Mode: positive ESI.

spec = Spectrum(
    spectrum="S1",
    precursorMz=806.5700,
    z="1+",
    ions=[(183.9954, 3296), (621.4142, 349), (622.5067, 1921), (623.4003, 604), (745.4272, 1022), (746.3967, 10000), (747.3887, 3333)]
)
Tentative composition C46H81NO8P+. A better scan would help confirm this. Some main peaks are unassigned, so the spectrum may be mixed. Eluted at 17.6 min.

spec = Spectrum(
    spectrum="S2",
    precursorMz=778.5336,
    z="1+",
    ions=[(146.9816, 6016, "C2H5NaO4P+"), (163.1478, 149), (184.0731, 244), (313.2733, 365), (441.2380, 157), (463.2216, 476, "C23H37NaO6P+"), (500.3123, 104), (573.4872, 2703, "C37H65O4+"), (595.4691, 10000), (719.4611, 2251, "C39H69NaO8P+ (loss of C3H9N)"), (778.5363, 765, "C42H78NNaO8P+ (precursor)")]
)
Tentative composition C42H78NNaO8P+. Class: Glycerophospholipids. (p = 0.51). Eluted at 17.9 min.

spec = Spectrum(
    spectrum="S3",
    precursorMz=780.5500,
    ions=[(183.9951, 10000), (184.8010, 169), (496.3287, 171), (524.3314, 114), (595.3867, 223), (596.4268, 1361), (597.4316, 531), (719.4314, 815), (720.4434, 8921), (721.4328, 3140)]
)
Tentative composition C44H79NO8P+. A better scan would help confirm this. Some main peaks are unassigned, so the spectrum may be mixed. Eluted at 17.6 min.

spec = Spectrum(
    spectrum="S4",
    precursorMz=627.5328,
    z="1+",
    ions=[(91.0539, 1970, "C7H7+"), (93.0695, 1226, "C7H9+"), (95.0852, 3040, "C7H11+"), (97.0645, 414, "C6H9O+"), (97.1009, 1060, "C7H13+"), (105.0696, 1621, "C8H9+"), (107.0853, 876, "C8H11+"), (109.1009, 1908, "C8H13+"), (111.1167, 591, "C8H15+"), (117.0697, 861, "C9H9+"), (119.0853, 2294, "C9H11+"), (121.1010, 985, "C9H13+"), (123.0804, 327), (123.1165, 1133, "C9H15+"), (129.0697, 305), (131.0853, 776, "C10H11+"), (133.1011, 1715, "C10H13+"), (135.1167, 452, "C10H15+"), (137.1323, 545, "C10H17+"), (143.0855, 306), (145.1010, 679, "C11H13+"), (147.1167, 770, "C11H15+"), (157.1011, 600, "C12H13+"), (159.1167, 325), (161.1327, 444, "C12H17+"), (171.1166, 555, "C13H15+"), (175.1481, 486, "C13H19+"), (185.1320, 408, "C14H17+"), (203.1791, 2217, "C15H23+"), (267.2679, 665, "C18H35O+"), (269.2267, 500, "C20H29+"), (285.2792, 332), (339.2904, 356), (341.3045, 10000, "C21H41O3+"), (395.3141, 978, "C24H43O4+"), (627.5338, 4436, "C41H71O4+ (precursor)")]
)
Tentative composition C41H71O4+. Eluted at 17.1 min.

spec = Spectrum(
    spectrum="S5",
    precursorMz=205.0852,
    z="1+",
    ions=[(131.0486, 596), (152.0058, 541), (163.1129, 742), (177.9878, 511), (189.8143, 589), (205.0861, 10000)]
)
Tentative composition C12H13O3+. Eluted at 16.9 min.

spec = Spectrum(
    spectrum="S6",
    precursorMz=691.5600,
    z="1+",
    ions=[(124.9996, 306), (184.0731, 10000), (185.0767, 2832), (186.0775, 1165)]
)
Reads as inorganic or metal-containing ion. A better scan would help confirm this. (p = 0.75). Eluted at 17.1 min.

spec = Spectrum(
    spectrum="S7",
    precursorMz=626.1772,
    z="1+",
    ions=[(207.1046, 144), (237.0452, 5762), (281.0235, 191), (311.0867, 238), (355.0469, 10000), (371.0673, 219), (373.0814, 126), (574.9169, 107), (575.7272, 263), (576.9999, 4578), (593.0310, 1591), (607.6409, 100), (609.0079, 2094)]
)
Reads as siloxane background ion. A better scan would help confirm this. (p = 0.93). Eluted at 17.7 min.

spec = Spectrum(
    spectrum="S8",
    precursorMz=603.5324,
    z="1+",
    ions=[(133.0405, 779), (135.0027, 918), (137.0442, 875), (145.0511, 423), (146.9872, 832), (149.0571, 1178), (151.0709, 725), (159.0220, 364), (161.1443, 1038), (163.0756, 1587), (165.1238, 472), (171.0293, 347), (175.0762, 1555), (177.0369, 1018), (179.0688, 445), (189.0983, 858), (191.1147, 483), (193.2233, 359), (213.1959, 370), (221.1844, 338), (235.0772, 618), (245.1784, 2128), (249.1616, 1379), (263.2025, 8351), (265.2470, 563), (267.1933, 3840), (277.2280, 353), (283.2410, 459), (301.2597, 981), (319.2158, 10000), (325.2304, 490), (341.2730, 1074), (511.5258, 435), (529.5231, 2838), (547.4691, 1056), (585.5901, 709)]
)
Ion formula C39H71O4+; adduct and structure open. A better scan would help confirm this. Eluted at 17.2 min.

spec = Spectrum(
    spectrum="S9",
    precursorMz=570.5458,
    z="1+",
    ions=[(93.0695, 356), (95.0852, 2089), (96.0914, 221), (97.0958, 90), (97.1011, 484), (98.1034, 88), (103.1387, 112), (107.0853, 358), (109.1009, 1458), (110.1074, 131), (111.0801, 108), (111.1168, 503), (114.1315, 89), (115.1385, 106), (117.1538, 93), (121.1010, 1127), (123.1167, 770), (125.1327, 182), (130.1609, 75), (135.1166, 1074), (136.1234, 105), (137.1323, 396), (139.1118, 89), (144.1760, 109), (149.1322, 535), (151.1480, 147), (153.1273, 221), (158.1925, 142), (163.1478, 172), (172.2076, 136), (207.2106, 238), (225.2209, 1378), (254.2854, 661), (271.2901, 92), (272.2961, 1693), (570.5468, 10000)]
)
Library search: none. No formula scored well. Small ions: 163.1478 C12H19+, 153.1273 C10H17O+, 151.1480 C11H19+, 149.1322 C11H17+, 137.1323 C10H17+, 135.1166 C10H15+, 125.1327 C9H17+, 123.1167 C9H15+, 121.1010 C9H13+, 111.1168 C8H15+, 111.0801 C7H11O+, 109.1009 C8H13+, 107.0853 C8H11+, 97.1011 C7H13+, 95.0852 C7H11+, 93.0695 C7H9+. Eluted at 16.1 min.

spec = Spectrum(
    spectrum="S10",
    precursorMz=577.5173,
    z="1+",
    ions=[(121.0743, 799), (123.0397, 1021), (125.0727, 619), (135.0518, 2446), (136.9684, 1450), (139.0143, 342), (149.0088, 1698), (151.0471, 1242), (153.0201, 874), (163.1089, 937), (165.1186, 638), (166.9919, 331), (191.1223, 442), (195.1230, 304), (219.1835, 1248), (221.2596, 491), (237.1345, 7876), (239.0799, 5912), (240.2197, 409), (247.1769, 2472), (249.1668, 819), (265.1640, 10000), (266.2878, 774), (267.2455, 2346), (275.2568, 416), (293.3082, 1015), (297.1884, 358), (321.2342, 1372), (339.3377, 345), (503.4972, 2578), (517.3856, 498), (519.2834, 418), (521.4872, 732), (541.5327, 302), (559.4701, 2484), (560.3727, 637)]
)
Ion formula C37H69O4+; adduct and structure open. A better scan would help confirm this. Some main peaks are unassigned, so the spectrum may be mixed. Eluted at 16.8 min.

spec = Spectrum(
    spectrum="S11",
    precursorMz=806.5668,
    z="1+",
    ions=[(184.0358, 10000, "C4H11NO5P+"), (504.3276, 208), (522.3074, 168), (621.4727, 275), (622.5007, 1907), (623.4898, 588), (626.6752, 447), (644.7074, 114), (721.4955, 137), (745.6220, 836), (746.5087, 9380, "C43H73NO7P+ (loss of C3H8O)"), (747.4637, 3318), (766.5748, 113)]
)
Tentative composition C46H81NO8P+. (p = 0.56). Eluted at 17.9 min.

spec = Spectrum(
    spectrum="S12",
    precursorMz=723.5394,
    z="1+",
    ions=[(146.9818, 1199, "C2H5NaO4P+"), (500.4828, 266), (518.4925, 257), (540.4745, 10000), (664.4670, 4260, "C36H68NNaO6P+ (loss of C3H9N)"), (723.5411, 409, "C39H77N2NaO6P+ (precursor)")]
)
Tentatively the lipid SM 34:2;O2 (C39H77N2O6P, [M+Na]+). (p = 0.55). Eluted at 16.3 min.

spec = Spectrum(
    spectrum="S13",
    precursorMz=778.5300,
    ions=[(146.9817, 6128, "C2H5NaO4P+"), (184.0733, 327), (439.2212, 139), (465.2375, 400), (524.3117, 124), (573.4875, 3320, "C37H65O4+"), (595.4694, 10000), (719.4615, 5200, "C39H69NaO8P+ (loss of C3H9N)"), (778.5359, 2715, "C42H78NNaO8P+ (precursor)")]
)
Tentative composition C42H78NNaO8P+. Class: Glycerophospholipids. (p = 0.51). Eluted at 17.2 min.

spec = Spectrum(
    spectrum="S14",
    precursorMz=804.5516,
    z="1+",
    ions=[(183.9640, 10000, "C2H3NO7P+"), (459.1979, 117), (465.4842, 122), (476.3361, 124), (550.2922, 245), (619.3588, 170), (620.3922, 811), (621.3832, 361), (681.3787, 111), (743.3653, 596), (744.3799, 5918), (745.3654, 2080), (746.3446, 105), (768.4583, 115), (785.5183, 229), (786.5299, 223)]
)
C46H79NO8P+; most likely C46H78NO8P as [M+H]+. No structure assigned. Class: Glycerophospholipids. A better scan would help confirm this. (p = 0.93). Eluted at 16.6 min.

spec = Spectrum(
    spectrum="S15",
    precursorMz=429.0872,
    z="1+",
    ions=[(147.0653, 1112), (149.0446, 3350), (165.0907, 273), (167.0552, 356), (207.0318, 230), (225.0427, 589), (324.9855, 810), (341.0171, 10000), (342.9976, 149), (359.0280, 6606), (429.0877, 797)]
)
Reads as siloxane background ion. (p = 0.95). Eluted at 16.3 min.

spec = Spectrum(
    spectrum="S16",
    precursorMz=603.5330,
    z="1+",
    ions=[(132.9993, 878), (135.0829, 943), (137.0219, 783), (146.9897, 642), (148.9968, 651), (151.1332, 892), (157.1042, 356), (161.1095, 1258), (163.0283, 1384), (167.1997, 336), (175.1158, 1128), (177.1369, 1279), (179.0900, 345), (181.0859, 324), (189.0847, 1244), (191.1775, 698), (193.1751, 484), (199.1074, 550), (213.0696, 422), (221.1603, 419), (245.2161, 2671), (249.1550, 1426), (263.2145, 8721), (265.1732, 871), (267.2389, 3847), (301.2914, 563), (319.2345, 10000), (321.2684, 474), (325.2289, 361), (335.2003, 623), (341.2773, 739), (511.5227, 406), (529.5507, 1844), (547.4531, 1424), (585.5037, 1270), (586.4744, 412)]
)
Tentative composition C39H71O4+. Some main peaks are unassigned, so the spectrum may be mixed. Eluted at 17.4 min.

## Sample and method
Organism: Homo sapiens
MS platform: LTQ Velos ETD
This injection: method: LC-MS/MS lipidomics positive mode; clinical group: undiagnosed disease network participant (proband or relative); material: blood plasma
Data set: Undiagnosed Disease Network Study Results, Plasma lipidomics and metabolomics
MassIVE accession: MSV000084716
